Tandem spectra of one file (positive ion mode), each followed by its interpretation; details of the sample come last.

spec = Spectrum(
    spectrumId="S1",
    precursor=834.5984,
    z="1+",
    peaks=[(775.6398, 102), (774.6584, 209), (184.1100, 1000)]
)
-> Probably PC 40:6, C48H84NO8P, as [M+H]+. Estimated probability 0.86. Elutes at 20.4 min.
Fragment ions: 184.1100 C6H19NO3P+

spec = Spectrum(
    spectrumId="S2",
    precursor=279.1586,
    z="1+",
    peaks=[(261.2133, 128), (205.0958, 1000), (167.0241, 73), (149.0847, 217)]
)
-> Ion formula C16H23O4+; adduct and structure open. A better scan would help confirm this. Some main peaks are unassigned, so the spectrum may be mixed. Elutes at 20.3 min.

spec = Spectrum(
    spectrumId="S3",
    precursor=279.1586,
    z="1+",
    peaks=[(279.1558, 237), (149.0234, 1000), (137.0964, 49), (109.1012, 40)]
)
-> Tentatively Dibutyl phthalate, CCCCOC(=O)c1ccccc1C(=O)OCCCC or a related isomer (C16H22O4, [M+H]+). Estimated probability 0.51. Elutes at 20.3 min.
Ranked candidates for C16H22O4 [M+H]+: Dibutyl phthalate, CCCCOC(=O)c1ccccc1C(=O)OCCCC 0.51; Diisobutyl phthalate, CC(C)COC(=O)c1ccccc1C(=O)OCC(C)C 0.07; MEHP, CCCCC(CC)COC(=O)c1ccccc1C(=O)O 0.05; other 0.37
Fragment ions: 109.1012 C8H13+; 137.0964 C9H13O+; 149.0234 C8H5O3+

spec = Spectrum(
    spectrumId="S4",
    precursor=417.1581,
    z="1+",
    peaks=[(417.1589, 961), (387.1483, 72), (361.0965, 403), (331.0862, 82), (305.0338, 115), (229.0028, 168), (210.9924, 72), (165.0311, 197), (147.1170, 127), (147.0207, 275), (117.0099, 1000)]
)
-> [M+H]+ of C19H30O6P2; best candidate, uncertain: CC(C)(C)c1ccc(OP2OCC3(COP(O)OC3)CO2)c(C(C)(C)C)c1. Estimated probability 0.57. Elutes at 20.6 min.
Ranked candidates for C19H30O6P2 [M+H]+: CC(C)(C)c1ccc(OP2OCC3(COP(O)OC3)CO2)c(C(C)(C)C)c1 0.57; CC(C)(C)c1cccc(C(C)(C)C)c1OP1OCC2(COP(O)OC2)CO1 (in silico) 0.03; other 0.40
Fragment ions: 147.0207 C5H8O3P+; 147.1170 C11H15+; 210.9924 C5H9O5P2+; 229.0028 C5H11O6P2+; 305.0338 C11H15O6P2+; 331.0862 C14H21O5P2+ loss of C5H10O; 361.0965 C15H23O6P2+ loss of C4H8; 387.1483 C18H29O5P2+ loss of CH2O; 417.1589 C19H31O6P2+ precursor

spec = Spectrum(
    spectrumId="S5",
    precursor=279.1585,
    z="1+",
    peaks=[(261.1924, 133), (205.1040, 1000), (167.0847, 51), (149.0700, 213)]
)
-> Ion formula C16H23O4+; adduct and structure open. A better scan would help confirm this. Some main peaks are unassigned, so the spectrum may be mixed. Elutes at 20.4 min.

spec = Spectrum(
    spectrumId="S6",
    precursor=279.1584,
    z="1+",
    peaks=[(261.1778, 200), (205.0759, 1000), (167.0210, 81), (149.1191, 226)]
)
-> Ion formula C16H23O4+; adduct and structure open. A better scan would help confirm this. Some main peaks are unassigned, so the spectrum may be mixed. Elutes at 21.0 min.

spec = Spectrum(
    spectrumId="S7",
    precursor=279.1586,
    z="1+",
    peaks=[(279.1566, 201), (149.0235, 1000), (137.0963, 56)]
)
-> Tentatively Dibutyl phthalate, CCCCOC(=O)c1ccccc1C(=O)OCCCC or a related isomer (C16H22O4, [M+H]+). Likely class: Benzene and substituted derivatives. Estimated probability 0.50. Elutes at 21.1 min.
Ranked candidates for C16H22O4 [M+H]+: Dibutyl phthalate, CCCCOC(=O)c1ccccc1C(=O)OCCCC 0.50; Diisobutyl phthalate, CC(C)COC(=O)c1ccccc1C(=O)OCC(C)C 0.07; MEHP, CCCCC(CC)COC(=O)c1ccccc1C(=O)O 0.05; other 0.38
Fragment ions: 137.0963 C9H13O+; 149.0235 C8H5O3+; 279.1566 C16H23O4+ precursor

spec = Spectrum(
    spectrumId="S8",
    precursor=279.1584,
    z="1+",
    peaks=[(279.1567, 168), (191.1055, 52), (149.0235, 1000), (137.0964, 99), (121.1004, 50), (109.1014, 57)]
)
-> Tentatively Dibutyl phthalate, CCCCOC(=O)c1ccccc1C(=O)OCCCC or a related isomer (C16H22O4, [M+H]+). Likely class: Benzene and substituted derivatives. Estimated probability 0.50. Elutes at 21.0 min.
Ranked candidates for C16H22O4 [M+H]+: Dibutyl phthalate, CCCCOC(=O)c1ccccc1C(=O)OCCCC 0.50; Diisobutyl phthalate, CC(C)COC(=O)c1ccccc1C(=O)OCC(C)C 0.07; MEHP, CCCCC(CC)COC(=O)c1ccccc1C(=O)O 0.05; other 0.38
Fragment ions: 109.1014 C8H13+; 121.1004 C9H13+; 137.0964 C9H13O+; 149.0235 C8H5O3+; 279.1567 C16H23O4+ precursor

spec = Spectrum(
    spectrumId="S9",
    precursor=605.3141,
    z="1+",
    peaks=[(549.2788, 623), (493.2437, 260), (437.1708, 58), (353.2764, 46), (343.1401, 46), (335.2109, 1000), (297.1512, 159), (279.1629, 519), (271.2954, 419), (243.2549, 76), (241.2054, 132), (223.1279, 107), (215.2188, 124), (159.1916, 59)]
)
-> Ion formula C33H51O6P2+; adduct and structure open. A better scan would help confirm this. Elutes at 20.5 min.

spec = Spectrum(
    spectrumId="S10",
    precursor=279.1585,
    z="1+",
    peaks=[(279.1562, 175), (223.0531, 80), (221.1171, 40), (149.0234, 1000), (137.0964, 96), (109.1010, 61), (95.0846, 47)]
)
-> Tentatively Dibutyl phthalate, CCCCOC(=O)c1ccccc1C(=O)OCCCC or a related isomer (C16H22O4, [M+H]+). Likely class: Benzene and substituted derivatives. Estimated probability 0.50. Elutes at 20.4 min.
Ranked candidates for C16H22O4 [M+H]+: Dibutyl phthalate, CCCCOC(=O)c1ccccc1C(=O)OCCCC 0.50; Diisobutyl phthalate, CC(C)COC(=O)c1ccccc1C(=O)OCC(C)C 0.07; MEHP, CCCCC(CC)COC(=O)c1ccccc1C(=O)O 0.05; other 0.38
Fragment ions: 95.0846 C7H11+; 109.1010 C8H13+; 137.0964 C9H13O+; 149.0234 C8H5O3+; 221.1171 C13H17O3+ loss of C3H6O; 279.1562 C16H23O4+ precursor

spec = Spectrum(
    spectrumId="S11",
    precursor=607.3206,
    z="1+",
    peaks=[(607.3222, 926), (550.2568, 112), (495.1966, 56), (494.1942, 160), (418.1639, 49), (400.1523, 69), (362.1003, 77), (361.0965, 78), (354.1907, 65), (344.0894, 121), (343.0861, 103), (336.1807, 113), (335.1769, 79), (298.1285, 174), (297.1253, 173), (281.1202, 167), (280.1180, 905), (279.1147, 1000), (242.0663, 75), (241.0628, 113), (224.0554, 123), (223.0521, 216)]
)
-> Best ion formula, uncertain: C33H51O6P2+. The selected precursor is its M+2 isotope peak. Elutes at 20.5 min.

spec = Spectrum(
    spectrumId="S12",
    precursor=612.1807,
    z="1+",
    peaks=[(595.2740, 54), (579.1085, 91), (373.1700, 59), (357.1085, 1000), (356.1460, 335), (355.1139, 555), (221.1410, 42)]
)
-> Ranked ion formulas (unconfirmed): C29H30N3O12+, score 0.16. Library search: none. Elutes at 20.8 min.

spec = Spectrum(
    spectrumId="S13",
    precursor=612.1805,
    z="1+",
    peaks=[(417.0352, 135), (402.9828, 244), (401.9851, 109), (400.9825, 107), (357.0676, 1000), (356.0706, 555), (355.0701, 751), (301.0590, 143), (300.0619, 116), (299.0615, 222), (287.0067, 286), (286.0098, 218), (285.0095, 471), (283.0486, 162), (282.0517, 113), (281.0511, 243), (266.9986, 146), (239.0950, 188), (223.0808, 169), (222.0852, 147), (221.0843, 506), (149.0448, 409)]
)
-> By mass alone: 149.0448 C5H9O5+. No formula scored well. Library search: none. Elutes at 20.7 min.

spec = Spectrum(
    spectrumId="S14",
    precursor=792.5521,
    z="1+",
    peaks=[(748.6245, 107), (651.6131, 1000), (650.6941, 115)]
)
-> Ion formula C45H79NO8P+; adduct and structure open. A better scan would help confirm this. Some main peaks are unassigned, so the spectrum may be mixed. Elutes at 21.0 min.

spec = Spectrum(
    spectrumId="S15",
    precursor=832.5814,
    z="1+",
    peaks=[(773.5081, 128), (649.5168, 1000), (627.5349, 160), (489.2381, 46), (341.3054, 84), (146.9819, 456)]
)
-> A weak lead: PC 38:4, C46H84NO8P, [M+Na]+. Estimated probability 0.50. Elutes at 21.1 min.
Fragment ions: 146.9819 C2H5NaO4P+; 341.3054 C21H41O3+; 489.2381 C25H39NaO6P+; 773.5081 C43H75NaO8P+ loss of C3H9N

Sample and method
Organism or sample type: Homo sapiens
Instrument: LTQ Orbitrap Velos
Study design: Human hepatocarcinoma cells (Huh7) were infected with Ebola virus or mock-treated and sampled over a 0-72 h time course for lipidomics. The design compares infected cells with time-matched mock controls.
Material: hepatocarcinoma cell line cells
Treatment: Ebola virus infection
Time: 8 h
Method: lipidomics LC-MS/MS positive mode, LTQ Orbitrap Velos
Extract: chloroform/methanol lipid phase (MPLEx)
Project: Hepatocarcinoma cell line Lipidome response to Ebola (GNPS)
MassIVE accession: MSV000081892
